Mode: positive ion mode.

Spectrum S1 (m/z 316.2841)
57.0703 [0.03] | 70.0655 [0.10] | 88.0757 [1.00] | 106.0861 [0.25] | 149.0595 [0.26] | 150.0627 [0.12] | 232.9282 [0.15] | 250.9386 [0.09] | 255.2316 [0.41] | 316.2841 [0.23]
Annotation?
[M+H]+ of C18H37NO3; a weak lead is N,N-bis(2-hydroxyethyl)tetradecanamide, CCCCCCCCCCCCCC(=O)N(CCO)CCO or something close to it. Class: Fatty Acyls. Retention time: 5.7 min.
Assigned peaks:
m/z 316.2841 C18H38NO3+ (precursor)
m/z 255.2316 C16H31O2+ loss of C2H7NO
m/z 106.0861 C4H12NO2+
m/z 88.0757 C4H10NO+
m/z 70.0655 C4H8N+
Chance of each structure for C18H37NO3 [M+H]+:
N,N-bis(2-hydroxyethyl)tetradecanamide, CCCCCCCCCCCCCC(=O)N(CCO)CCO: 53%
not listed: 47%

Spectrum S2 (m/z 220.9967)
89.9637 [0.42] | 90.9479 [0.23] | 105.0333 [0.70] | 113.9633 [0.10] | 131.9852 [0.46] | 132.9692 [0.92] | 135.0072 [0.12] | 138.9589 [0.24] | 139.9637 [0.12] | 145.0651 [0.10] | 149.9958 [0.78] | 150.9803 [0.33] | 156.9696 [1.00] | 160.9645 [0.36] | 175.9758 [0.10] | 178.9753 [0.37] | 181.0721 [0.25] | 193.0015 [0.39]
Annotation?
Losses from the precursor: CO to 193.0015, CH3NO to 175.9758. Retention time: 5.8 min.

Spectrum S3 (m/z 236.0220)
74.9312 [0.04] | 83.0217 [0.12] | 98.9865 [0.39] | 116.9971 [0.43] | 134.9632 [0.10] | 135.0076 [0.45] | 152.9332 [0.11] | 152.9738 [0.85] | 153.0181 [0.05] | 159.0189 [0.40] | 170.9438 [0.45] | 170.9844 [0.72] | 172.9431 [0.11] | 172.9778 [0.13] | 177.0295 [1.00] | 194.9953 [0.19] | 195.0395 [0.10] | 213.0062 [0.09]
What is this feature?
Reads as calcium adduct ion (CaC7H8N4O3+). Retention time: 5.8 min.

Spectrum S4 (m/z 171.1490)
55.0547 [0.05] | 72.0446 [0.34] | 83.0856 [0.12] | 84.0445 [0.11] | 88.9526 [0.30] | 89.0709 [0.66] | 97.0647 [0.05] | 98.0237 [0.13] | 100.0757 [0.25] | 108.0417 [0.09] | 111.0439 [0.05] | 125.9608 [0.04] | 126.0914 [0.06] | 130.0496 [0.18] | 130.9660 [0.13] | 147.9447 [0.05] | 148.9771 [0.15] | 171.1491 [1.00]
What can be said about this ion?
[M+H]+ of C9H18N2O; a weak lead is 3-Cyclohexyl-1,1-dimethylurea, CN(C)C(=O)NC1CCCCC1 or something close to it. Retention time: 5.8 min.
Assigned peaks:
m/z 171.1491 C9H19N2O+ (precursor)
m/z 126.0914 C7H12NO+ loss of C2H7N
m/z 100.0757 C5H10NO+ loss of C4H9N
m/z 97.0647 C6H9O+ loss of C3H10N2
m/z 89.0709 C3H9N2O+ loss of C6H10
m/z 84.0445 C4H6NO+ loss of C5H13N
m/z 83.0856 C6H11+ loss of C3H8N2O
m/z 72.0446 C3H6NO+ loss of C6H13N
m/z 55.0547 C4H7+ loss of C5H12N2O
Chance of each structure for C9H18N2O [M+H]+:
3-Cyclohexyl-1,1-dimethylurea, CN(C)C(=O)NC1CCCCC1: 42%
not listed: 58%

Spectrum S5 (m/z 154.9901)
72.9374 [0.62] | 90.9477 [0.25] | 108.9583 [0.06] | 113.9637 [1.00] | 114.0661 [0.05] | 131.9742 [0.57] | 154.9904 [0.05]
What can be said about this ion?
Likely inorganic or metal-containing ion. Retention time: 5.8 min.

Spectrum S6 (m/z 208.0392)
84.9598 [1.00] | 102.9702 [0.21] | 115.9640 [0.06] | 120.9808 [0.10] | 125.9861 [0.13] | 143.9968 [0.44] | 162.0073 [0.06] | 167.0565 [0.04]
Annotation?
Reads as calcium adduct ion (CaC7H10N3O2+). Retention time: 5.8 min.

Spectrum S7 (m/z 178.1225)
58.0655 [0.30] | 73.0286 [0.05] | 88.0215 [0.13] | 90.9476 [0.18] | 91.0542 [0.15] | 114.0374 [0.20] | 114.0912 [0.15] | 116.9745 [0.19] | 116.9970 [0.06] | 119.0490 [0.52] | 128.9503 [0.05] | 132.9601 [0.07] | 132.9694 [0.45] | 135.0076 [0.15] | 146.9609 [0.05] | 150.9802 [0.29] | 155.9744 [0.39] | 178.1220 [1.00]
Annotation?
C11H16NO+; most likely C11H15NO as [M+H]+. No structure assigned. Retention time: 5.8 min.

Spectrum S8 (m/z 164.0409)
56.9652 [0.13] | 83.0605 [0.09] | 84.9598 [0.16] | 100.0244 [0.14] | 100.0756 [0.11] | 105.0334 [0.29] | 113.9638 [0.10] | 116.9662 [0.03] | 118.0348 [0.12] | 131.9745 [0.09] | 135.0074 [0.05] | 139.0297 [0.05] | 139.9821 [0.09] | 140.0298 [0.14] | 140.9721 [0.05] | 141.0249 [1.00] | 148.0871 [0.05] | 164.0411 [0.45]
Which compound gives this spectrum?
Losses from the precursor: CH2O2 to 118.0348, CH2O2 + H2O to 100.0244. Retention time: 5.9 min.

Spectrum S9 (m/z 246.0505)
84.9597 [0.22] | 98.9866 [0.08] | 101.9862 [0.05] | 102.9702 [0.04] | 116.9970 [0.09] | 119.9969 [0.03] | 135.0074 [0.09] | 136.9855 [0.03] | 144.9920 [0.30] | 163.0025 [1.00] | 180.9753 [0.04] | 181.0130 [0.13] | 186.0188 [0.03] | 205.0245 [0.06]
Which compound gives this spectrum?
Tentative formulas, best first: C11H8N3O4+ 0.14. Retention time: 5.9 min.

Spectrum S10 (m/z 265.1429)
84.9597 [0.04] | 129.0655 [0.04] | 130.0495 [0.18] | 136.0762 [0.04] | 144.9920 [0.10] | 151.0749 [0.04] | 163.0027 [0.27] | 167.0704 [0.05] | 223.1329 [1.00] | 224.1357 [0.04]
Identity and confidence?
Tentative composition C15H21O4+. This spectrum alone may not be enough to confirm it. Retention time: 5.9 min.
Assigned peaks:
m/z 223.1329 C13H19O3+ loss of C2H2O
m/z 167.0704 C9H11O3+ loss of C6H10O
m/z 151.0749 C9H11O2+ loss of C6H10O2

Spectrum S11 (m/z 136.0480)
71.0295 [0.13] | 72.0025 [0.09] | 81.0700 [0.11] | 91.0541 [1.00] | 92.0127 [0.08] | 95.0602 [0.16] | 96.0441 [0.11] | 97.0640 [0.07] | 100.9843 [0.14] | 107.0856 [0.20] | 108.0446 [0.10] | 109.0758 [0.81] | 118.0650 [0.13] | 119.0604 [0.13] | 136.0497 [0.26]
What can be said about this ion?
Small ions: 81.0700 C6H9+. Retention time: 5.9 min.

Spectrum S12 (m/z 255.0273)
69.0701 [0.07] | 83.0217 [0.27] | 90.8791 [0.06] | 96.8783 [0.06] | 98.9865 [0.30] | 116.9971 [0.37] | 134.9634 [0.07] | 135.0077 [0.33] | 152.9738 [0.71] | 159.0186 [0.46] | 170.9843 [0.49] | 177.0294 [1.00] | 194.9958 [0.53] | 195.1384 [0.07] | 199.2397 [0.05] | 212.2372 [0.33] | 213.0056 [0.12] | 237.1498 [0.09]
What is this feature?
Small ions: 69.0701 C5H9+. Tentative formulas, best first: C9H8ClN4O3+ 0.09. Retention time: 6.0 min.

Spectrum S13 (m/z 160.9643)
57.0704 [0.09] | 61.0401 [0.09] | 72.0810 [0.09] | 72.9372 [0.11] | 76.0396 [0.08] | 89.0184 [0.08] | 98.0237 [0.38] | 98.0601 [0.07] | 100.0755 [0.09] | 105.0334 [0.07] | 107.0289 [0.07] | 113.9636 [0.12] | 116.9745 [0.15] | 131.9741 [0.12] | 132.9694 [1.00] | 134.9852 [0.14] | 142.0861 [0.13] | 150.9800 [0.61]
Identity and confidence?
Losses from the precursor: CO to 132.9694, CO2 to 116.9745. Retention time: 6.0 min.

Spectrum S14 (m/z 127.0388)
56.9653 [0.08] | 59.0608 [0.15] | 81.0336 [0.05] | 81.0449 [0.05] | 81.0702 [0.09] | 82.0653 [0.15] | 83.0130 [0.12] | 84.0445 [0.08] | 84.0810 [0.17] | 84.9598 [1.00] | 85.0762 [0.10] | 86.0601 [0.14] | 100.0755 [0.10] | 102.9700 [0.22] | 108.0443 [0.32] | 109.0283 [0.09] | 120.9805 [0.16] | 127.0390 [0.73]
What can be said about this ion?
Small ions: 109.0283 C6H5O2+, 83.0130 C4H3O2+. Retention time: 6.0 min.

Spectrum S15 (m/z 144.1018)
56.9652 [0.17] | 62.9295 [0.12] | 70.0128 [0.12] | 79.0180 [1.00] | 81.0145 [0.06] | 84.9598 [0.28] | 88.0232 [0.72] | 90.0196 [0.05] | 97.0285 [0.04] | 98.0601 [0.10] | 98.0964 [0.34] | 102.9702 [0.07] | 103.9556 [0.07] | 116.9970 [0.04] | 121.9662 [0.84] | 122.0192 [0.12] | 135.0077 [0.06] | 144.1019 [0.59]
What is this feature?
Composition C7H14NO2+; not identified further. Some main peaks are unassigned, so the spectrum may be mixed. Retention time: 6.0 min.

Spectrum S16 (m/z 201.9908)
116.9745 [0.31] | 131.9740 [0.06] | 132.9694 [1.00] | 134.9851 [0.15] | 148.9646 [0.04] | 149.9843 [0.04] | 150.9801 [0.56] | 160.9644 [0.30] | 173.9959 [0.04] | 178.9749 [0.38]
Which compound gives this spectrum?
Likely inorganic or metal-containing ion. Retention time: 6.0 min.

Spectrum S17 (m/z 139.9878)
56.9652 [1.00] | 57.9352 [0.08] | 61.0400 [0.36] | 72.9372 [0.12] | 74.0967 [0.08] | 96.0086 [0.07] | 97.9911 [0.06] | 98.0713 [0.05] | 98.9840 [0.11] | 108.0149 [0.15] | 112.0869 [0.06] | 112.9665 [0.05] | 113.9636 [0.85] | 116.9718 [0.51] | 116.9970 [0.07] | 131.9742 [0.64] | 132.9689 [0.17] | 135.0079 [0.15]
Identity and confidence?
Likely inorganic or metal-containing ion. This scan alone may not settle the call. Retention time: 6.1 min.

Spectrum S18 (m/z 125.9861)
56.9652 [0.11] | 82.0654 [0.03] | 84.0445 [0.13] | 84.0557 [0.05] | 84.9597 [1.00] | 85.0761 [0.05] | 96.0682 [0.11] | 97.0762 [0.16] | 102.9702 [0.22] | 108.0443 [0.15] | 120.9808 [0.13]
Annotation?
Reads as calcium adduct ion (CaC3H4NO2+). Retention time: 6.1 min.

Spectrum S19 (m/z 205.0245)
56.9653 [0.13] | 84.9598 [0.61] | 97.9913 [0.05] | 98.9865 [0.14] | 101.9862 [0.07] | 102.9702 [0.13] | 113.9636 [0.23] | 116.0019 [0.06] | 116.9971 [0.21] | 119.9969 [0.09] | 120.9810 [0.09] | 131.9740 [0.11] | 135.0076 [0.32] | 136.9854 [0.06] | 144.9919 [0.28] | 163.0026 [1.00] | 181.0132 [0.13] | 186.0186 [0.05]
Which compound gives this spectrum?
Likely inorganic or metal-containing ion. Retention time: 6.1 min.

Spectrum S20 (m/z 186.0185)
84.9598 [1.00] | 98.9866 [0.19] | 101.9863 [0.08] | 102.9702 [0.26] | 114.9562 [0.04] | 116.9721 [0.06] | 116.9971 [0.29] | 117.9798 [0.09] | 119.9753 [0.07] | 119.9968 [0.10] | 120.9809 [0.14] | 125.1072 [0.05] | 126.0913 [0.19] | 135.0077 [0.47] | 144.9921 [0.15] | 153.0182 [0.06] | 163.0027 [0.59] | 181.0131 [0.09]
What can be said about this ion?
Likely inorganic or metal-containing ion. This scan alone may not settle the call. Retention time: 6.1 min.

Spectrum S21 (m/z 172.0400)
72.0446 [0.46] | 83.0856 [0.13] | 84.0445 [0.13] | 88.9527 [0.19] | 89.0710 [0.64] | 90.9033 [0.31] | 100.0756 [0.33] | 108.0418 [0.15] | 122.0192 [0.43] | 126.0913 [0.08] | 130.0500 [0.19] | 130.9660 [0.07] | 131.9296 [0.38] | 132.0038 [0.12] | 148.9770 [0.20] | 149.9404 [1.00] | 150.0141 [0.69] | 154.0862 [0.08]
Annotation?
No annotation. Retention time: 6.1 min.

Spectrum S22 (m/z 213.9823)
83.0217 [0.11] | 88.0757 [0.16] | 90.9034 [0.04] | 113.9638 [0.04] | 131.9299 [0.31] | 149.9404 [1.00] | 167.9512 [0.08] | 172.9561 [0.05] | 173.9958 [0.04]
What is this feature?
Likely inorganic or metal-containing ion. Retention time: 6.1 min.

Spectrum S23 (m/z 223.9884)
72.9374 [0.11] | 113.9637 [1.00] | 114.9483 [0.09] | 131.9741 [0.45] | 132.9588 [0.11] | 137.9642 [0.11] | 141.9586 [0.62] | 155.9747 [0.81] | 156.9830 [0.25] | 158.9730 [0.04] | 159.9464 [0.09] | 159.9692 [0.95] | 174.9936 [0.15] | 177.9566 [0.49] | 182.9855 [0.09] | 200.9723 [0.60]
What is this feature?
Likely inorganic or metal-containing ion. Retention time: 6.1 min.

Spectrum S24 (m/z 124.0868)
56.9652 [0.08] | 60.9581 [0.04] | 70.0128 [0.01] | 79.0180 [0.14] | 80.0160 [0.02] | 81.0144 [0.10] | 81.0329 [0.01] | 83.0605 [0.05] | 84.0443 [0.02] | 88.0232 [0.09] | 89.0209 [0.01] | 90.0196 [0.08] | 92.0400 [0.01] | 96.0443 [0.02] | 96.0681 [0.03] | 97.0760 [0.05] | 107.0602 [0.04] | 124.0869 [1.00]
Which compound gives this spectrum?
Tentative composition C6H10N3+. Retention time: 6.2 min.

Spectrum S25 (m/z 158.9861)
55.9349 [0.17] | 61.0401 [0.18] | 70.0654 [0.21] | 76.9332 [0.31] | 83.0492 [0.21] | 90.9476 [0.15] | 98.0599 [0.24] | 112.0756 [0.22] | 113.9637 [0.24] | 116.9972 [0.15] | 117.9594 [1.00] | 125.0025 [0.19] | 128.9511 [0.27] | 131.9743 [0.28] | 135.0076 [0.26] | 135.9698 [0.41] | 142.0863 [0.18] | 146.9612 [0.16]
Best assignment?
Likely inorganic or metal-containing ion. This scan alone may not settle the call. Retention time: 6.2 min.

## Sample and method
Organism: Homo sapiens
MS platform: Q Exactive
Study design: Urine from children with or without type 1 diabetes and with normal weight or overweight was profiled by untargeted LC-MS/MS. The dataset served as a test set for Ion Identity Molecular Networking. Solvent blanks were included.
Method: C18 RP-UHPLC, positive mode, Q Exactive
Material: urine
Dataset: IIN - Seed Urine Data
Keywords: Urine, Diabetes, Human
